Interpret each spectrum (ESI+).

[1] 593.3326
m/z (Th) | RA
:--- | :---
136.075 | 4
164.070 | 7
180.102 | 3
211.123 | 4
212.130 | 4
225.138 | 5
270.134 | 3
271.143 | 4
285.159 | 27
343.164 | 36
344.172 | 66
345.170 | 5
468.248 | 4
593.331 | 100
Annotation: Ion C33H45N4O6+, likely [M+H]+ of C33H44N4O6; structure open. Likely class: Tetrapyrroles and derivatives. (p = 0.73). tR 296 s.
Peaks: m/z 593.331 C33H45N4O6+ (precursor); m/z 468.248 C26H34N3O5+; m/z 344.172 C19H24N2O4+•; m/z 343.164 C19H23N2O4+; m/z 285.159 C17H21N2O2+; m/z 271.143 C16H19N2O2+; m/z 225.138 C15H17N2+; m/z 211.123 C14H15N2+; m/z 180.102 C10H14NO2+; m/z 164.070 C9H10NO2+; m/z 136.075 C8H10NO+
Candidates for C33H44N4O6 [M+H]+, with the chance of each: CCC1=C(C)C(CC2=NC(=Cc3[nH]c(CC4NC(=O)C(C)C4CC)c(C)c3CCC(=O)O)C(CCC(=O)O)=C2C)NC1=O (in silico): 0.17; none of these: 0.83

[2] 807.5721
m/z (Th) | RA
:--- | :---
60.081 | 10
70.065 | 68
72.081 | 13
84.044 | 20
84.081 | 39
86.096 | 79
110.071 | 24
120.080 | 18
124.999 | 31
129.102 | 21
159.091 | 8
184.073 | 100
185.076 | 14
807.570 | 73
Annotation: Tentatively the lipid PC 38:6 (C46H80NO8P, [M+H]+). The selected precursor is its M+1 isotope peak. (p = 0.62). tR 297 s.

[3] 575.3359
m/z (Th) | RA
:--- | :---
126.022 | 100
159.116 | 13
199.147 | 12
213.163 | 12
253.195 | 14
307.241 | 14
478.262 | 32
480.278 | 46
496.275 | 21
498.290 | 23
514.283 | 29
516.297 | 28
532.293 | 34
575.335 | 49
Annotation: Ion C28H51N2O8S+, likely [M+NH4]+ of C28H47NO8S; structure open. Likely class: Steroids and steroid derivatives. This scan alone may not settle the call. (p = 0.84). tR 299 s.
Peaks: m/z 575.335 C28H51N2O8S+ (precursor); m/z 532.293 C26H46NO8S+ (C2H5N lost); m/z 516.297 C26H46NO7S+ (C2H5NO lost); m/z 514.283 C26H44NO7S+ (C2H7NO lost); m/z 480.278 C26H42NO5S+ (C2H9NO3 lost); m/z 478.262 C26H40NO5S+ (C2H11NO3 lost); m/z 253.195 C19H25+; m/z 213.163 C16H21+; m/z 199.147 C15H19+; m/z 159.116 C12H15+; m/z 126.022 C2H8NO3S+

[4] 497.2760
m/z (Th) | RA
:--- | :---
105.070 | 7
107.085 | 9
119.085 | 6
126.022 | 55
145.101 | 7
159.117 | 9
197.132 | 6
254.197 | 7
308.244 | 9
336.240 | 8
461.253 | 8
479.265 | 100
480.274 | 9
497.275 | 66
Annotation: Best ion formula, uncertain: C26H42NO6S+. The selected precursor is its M+1 isotope peak. tR 299 s.

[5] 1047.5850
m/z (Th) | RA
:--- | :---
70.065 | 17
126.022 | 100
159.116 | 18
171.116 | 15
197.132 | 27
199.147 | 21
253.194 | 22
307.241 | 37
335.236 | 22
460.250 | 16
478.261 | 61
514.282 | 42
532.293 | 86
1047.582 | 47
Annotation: By mass alone: 171.116 C13H15+, 159.116 C12H15+, 70.065 C4H8N+. Formula: undetermined. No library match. tR 300 s.

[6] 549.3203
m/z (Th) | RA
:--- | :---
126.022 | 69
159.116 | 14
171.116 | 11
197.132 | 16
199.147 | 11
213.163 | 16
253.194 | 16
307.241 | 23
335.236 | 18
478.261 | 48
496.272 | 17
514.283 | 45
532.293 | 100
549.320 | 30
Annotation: [M+NH4]+ of C26H45NO8S; a weak lead is CC(CC(O)C(=O)NCCS(=O)(=O)O)C1CCC2C3C(O)CC4CC(O)CCC4(C)C3CC(O)C12C or something close to it. Likely class: Steroids and steroid derivatives. (p = 0.51). tR 305 s.
Peaks: m/z 549.320 C26H49N2O8S+ (precursor); m/z 532.293 C26H46NO8S+ (NH3 lost); m/z 514.283 C26H44NO7S+ (H2O + NH3 lost); m/z 496.272 C26H42NO6S+ (2 H2O + NH3 lost); m/z 478.261 C26H40NO5S+ (H9NO3 lost); m/z 253.194 C19H25+; m/z 213.163 C16H21+; m/z 199.147 C15H19+; m/z 197.132 C15H17+; m/z 171.116 C13H15+; m/z 159.116 C12H15+; m/z 126.022 C2H8NO3S+
Candidates for C26H45NO8S [M+NH4]+, with the chance of each: CC(CC(O)C(=O)NCCS(=O)(=O)O)C1CCC2C3C(O)CC4CC(O)CCC4(C)C3CC(O)C12C: 0.25; CC(CC(O)C(=O)NCCS(=O)(=O)O)C1CC(O)C2C3C(O)CC4CC(O)CCC4(C)C3CCC12C: 0.07; none of these: 0.68

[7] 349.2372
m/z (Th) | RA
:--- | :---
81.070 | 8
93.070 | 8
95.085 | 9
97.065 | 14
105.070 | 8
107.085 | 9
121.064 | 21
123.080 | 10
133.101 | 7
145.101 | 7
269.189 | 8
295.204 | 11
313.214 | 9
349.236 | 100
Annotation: [M+H]+ of C21H32O4; best candidate, uncertain: 20beta-dihydrocorticosterone, CC12CCC(=O)C=C1CCC1C2C(O)CC2(C)C(C(O)CO)CCC12. Likely class: Steroids and steroid derivatives. (p = 0.52). tR 309 s.
Peaks: m/z 349.236 C21H33O4+ (precursor); m/z 295.204 C21H27O+ (3 H2O lost); m/z 269.189 C19H25O+ (C2H8O3 lost); m/z 145.101 C11H13+; m/z 133.101 C10H13+; m/z 123.080 C8H11O+; m/z 121.064 C8H9O+; m/z 107.085 C8H11+; m/z 105.070 C8H9+; m/z 97.065 C6H9O+; m/z 95.085 C7H11+; m/z 93.070 C7H9+; m/z 81.070 C6H9+
Candidates for C21H32O4 [M+H]+, with the chance of each: 20beta-dihydrocorticosterone, CC12CCC(=O)C=C1CCC1C2C(O)CC2(C)C(C(O)CO)CCC12: 0.52; CC12CCC3C(CCC4=CC(=O)CC(O)C43C)C1CCC2C(O)CO: 0.05; none of these: 0.43

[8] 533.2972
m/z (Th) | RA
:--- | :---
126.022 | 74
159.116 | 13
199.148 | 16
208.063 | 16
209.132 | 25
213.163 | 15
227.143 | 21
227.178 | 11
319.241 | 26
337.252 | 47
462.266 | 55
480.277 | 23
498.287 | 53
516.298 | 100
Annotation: Ion C26H46NO8S+, likely [M+H]+ of C26H45NO8S; structure open. Likely class: Steroids and steroid derivatives. The selected precursor is its M+1 isotope peak. (p = 0.86). tR 310 s.

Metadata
Sample origin: Mus musculus
Acquired on: Q Exactive
Data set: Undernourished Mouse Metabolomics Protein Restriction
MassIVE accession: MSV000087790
